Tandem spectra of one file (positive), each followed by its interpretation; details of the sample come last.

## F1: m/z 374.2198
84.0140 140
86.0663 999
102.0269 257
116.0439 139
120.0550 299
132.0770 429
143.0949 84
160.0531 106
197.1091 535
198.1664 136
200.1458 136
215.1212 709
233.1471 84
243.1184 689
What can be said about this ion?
Small ions: 120.0550 C6H6N3+. Retention time: 2.8 min.

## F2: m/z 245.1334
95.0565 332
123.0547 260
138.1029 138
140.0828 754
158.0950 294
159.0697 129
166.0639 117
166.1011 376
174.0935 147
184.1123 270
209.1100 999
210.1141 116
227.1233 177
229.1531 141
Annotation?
Losses from the precursor: H2O to 227.1233. Retention time: 2.8 min.

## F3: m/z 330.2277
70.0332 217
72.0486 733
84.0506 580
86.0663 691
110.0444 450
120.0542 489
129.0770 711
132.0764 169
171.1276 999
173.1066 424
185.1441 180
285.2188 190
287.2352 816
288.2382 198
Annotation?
Ion formula probably C17H32NO5+. A better scan would help confirm this. Some main peaks are unassigned, so the spectrum may be mixed. Retention time: 2.6 min.

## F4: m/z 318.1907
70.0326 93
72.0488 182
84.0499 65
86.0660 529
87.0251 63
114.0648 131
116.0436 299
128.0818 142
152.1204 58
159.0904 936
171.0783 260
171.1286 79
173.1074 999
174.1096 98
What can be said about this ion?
Small ions: 173.1074 C11H13N2+, 128.0818 C5H10N3O+. Retention time: 2.0 min.

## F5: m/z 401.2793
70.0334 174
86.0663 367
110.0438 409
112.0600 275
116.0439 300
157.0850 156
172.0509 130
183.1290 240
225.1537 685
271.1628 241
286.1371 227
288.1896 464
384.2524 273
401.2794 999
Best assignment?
Losses from the precursor: NH3 to 384.2524. Retention time: 2.1 min.

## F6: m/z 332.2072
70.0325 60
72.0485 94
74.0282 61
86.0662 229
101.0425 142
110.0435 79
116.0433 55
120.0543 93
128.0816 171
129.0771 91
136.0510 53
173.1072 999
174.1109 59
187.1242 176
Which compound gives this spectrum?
Small ions: 173.1072 C11H13N2+, 128.0816 C5H10N3O+. Retention time: 2.2 min.

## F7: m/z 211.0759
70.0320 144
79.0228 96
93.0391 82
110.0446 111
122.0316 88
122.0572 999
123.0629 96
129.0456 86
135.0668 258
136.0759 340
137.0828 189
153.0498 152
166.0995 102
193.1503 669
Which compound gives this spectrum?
Small ions: 136.0759 C8H10NO+. Often a marker: 136.0759 (tyrosine immonium); isomers are possible. Retention time: 3.1 min.

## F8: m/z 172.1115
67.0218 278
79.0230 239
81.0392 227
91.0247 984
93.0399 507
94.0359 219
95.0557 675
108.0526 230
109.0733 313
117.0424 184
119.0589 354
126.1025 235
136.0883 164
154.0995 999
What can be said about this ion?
Losses from the precursor: H2O to 154.0995. Retention time: 2.7 min.

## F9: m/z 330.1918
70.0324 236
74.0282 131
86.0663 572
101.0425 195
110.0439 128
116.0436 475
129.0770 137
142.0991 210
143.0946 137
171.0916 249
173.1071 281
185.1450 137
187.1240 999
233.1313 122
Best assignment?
Small ions: 173.1071 C11H13N2+, 171.0916 C11H11N2+. Retention time: 1.8 min.

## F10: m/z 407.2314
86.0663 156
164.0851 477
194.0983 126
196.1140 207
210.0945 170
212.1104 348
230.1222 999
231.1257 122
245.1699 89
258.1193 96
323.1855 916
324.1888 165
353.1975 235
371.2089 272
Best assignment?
Losses from the precursor: 2 H2O to 371.2089, 3 H2O to 353.1975. Retention time: 2.3 min.

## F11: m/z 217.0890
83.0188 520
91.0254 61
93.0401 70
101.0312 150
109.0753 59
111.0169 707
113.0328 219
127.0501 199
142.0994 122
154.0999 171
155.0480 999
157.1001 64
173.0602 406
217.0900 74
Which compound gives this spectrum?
No confident match or formula. Retention time: 2.8 min.

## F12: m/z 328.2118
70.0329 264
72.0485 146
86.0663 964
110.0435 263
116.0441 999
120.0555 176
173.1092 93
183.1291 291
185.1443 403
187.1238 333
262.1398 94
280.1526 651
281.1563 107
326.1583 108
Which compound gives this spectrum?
Small ions: 120.0555 C6H6N3+. Retention time: 2.0 min.

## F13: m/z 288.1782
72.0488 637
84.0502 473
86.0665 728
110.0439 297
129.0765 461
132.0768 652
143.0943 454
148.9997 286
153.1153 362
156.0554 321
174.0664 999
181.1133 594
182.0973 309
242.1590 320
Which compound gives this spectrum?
Unassigned. Retention time: 2.4 min.

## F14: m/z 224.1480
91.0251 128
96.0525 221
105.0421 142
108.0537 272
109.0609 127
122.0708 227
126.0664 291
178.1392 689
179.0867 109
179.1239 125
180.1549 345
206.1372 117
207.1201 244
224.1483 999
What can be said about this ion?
Losses from the precursor: NH3 to 207.1201, H2O to 206.1372. Retention time: 3.0 min.

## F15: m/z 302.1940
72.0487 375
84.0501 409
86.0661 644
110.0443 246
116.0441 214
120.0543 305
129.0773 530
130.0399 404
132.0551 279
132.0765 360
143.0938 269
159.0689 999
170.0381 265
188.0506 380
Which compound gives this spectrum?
No confident match or formula. Retention time: 2.5 min.

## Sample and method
Organism or sample type: Clitopilus prunulus
Instrument: impact HD
Study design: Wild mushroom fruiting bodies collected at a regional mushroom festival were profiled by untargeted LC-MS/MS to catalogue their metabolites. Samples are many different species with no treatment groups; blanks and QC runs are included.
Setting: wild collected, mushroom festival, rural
Extract: methanol
Material: mushroom fruiting body tissue
Dataset: Mount Pisgah Mushrooms 2019 Samples
Keywords: Mushrooms, Mount Pisgah
